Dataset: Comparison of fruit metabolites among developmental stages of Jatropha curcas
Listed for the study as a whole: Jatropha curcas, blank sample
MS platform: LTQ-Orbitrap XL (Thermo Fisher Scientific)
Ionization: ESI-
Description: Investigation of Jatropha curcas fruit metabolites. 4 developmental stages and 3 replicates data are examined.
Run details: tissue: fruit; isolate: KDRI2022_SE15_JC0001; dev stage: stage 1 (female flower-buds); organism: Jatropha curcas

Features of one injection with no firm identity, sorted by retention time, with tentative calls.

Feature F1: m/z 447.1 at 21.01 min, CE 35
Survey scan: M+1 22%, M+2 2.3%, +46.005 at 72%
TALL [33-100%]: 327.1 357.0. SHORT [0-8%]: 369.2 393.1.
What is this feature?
The ion is C21H19O11-. This scan alone may not settle the call.

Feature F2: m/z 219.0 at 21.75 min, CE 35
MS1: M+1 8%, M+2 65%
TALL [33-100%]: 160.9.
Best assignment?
The ion is C8H5Cl2O3-. This scan alone may not settle the call.

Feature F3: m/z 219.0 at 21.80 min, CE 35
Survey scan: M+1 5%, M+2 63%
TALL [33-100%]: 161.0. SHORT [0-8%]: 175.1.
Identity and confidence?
The ion is C8H5Cl2O3-. This scan alone may not settle the call.
